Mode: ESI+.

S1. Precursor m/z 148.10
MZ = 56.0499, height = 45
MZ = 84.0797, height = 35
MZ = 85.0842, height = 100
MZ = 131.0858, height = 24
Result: Likely inorganic or metal-containing ion. This scan alone may not settle the call. Retention 1.0 min.

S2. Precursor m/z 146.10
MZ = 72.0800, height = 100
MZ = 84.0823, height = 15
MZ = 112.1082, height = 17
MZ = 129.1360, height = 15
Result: Likely inorganic or metal-containing ion. This scan alone may not settle the call. Retention 1.0 min.

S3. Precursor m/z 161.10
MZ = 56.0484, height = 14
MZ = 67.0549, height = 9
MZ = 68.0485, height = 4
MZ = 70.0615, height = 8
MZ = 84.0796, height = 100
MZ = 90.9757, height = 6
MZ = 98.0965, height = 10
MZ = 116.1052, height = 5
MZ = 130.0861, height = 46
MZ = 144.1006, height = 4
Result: Likely inorganic or metal-containing ion. This scan alone may not settle the call. Retention 1.0 min.

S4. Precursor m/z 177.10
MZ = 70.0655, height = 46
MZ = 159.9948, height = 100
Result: Likely inorganic or metal-containing ion. This scan alone may not settle the call. Retention 1.0 min.

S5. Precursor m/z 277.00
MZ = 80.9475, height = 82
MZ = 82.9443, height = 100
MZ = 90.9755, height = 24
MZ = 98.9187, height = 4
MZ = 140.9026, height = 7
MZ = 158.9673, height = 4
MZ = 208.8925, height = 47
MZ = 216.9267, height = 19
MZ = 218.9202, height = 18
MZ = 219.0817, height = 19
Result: Likely inorganic or metal-containing ion. Retention 1.0 min.

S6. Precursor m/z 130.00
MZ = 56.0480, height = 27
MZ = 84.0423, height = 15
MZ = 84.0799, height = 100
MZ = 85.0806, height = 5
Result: Likely inorganic or metal-containing ion. This scan alone may not settle the call. Retention 1.0 min.

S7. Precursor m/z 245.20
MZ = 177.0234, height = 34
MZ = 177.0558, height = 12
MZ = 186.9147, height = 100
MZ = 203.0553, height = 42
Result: Likely inorganic or metal-containing ion. This scan alone may not settle the call. Retention 1.0 min.

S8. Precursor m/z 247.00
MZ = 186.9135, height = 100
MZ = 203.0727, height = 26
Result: Likely inorganic or metal-containing ion. This scan alone may not settle the call. Retention 1.0 min.

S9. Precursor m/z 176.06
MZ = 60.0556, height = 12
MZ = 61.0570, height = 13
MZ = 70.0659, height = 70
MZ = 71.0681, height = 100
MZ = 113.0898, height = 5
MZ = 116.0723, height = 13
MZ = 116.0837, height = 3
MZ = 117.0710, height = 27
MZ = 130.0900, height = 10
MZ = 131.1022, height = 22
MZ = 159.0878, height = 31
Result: Likely inorganic or metal-containing ion. This scan alone may not settle the call. Retention 1.0 min.

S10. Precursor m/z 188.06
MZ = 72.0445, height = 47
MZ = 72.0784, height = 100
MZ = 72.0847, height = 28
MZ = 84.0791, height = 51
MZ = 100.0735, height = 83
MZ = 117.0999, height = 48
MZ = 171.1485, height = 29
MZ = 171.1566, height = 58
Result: Likely inorganic or metal-containing ion. This scan alone may not settle the call. Retention 1.0 min.

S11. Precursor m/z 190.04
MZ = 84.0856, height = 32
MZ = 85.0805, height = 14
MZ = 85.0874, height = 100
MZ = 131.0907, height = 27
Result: Likely inorganic or metal-containing ion. This scan alone may not settle the call. Retention 1.0 min.

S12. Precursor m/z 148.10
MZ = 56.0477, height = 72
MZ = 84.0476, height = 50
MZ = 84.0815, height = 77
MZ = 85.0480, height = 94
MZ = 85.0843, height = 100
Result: Likely inorganic or metal-containing ion. This scan alone may not settle the call. Retention 1.0 min.

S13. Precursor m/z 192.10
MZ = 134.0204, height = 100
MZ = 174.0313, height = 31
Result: Likely inorganic or metal-containing ion. This scan alone may not settle the call. Retention 1.0 min.

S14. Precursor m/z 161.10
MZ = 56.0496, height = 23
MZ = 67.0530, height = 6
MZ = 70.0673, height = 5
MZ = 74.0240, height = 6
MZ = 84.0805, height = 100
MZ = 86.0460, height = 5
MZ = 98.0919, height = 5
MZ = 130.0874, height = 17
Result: Likely inorganic or metal-containing ion. This scan alone may not settle the call. Retention 1.1 min.

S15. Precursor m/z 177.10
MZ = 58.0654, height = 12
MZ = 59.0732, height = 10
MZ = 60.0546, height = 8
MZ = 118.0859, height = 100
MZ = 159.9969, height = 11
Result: Likely inorganic or metal-containing ion. This scan alone may not settle the call. Retention 1.1 min.

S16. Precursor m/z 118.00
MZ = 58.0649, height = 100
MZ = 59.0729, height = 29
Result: Likely inorganic or metal-containing ion. This scan alone may not settle the call. Retention 1.1 min.

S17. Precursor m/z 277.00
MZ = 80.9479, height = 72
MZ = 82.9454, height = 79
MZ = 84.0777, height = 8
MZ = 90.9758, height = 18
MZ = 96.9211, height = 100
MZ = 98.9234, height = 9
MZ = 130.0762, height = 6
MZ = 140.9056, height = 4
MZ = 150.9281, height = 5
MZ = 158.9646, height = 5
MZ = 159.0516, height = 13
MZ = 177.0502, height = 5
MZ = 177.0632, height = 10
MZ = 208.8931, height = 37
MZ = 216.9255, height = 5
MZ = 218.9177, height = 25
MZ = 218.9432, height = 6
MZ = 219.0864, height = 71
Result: Likely inorganic or metal-containing ion. Retention 1.1 min.

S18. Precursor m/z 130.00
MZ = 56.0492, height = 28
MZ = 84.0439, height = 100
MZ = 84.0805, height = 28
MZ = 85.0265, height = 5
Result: Likely inorganic or metal-containing ion. This scan alone may not settle the call. Retention 1.1 min.

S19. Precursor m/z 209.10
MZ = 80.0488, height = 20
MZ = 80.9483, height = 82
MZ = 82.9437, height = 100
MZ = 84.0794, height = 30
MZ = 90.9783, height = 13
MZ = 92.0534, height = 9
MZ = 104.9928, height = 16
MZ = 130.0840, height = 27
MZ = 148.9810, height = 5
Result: Likely inorganic or metal-containing ion. This scan alone may not settle the call. Retention 1.1 min.

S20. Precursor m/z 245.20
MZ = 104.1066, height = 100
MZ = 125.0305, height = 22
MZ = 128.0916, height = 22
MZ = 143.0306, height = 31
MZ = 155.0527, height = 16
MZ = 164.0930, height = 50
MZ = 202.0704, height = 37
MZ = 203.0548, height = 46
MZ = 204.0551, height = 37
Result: Likely inorganic or metal-containing ion. This scan alone may not settle the call. Retention 1.1 min.

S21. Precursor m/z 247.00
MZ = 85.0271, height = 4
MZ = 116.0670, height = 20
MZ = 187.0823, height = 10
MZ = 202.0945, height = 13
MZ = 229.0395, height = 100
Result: Likely inorganic or metal-containing ion. This scan alone may not settle the call. Retention 1.1 min.

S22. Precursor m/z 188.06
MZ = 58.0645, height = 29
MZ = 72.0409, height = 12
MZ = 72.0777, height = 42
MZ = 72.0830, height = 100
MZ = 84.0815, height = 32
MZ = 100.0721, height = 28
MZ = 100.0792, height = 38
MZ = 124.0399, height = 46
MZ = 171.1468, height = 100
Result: Likely inorganic or metal-containing ion. This scan alone may not settle the call. Retention 1.1 min.

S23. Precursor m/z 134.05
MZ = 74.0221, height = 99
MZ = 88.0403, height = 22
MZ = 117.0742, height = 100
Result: Likely inorganic or metal-containing ion. This scan alone may not settle the call. Retention 1.1 min.

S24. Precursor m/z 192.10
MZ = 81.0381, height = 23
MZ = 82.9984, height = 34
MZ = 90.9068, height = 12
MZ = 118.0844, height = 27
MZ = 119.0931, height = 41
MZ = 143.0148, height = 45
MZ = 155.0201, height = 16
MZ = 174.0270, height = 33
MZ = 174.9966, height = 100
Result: Likely inorganic or metal-containing ion. This scan alone may not settle the call. Retention 1.1 min.

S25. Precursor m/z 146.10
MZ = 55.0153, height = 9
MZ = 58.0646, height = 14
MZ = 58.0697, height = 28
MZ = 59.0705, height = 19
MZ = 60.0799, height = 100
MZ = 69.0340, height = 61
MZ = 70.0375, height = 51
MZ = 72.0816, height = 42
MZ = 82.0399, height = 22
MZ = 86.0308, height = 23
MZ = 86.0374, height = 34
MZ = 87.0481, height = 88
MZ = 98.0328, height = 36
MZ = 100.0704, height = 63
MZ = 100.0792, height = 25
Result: Likely inorganic or metal-containing ion. This scan alone may not settle the call. Retention 1.1 min.

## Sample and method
Organism or sample type: Mus musculus
Instrument: ABI Sciex 5600 TripleTOF
Material: serum
Treatment: untreated control
Genotype: wild type
Sample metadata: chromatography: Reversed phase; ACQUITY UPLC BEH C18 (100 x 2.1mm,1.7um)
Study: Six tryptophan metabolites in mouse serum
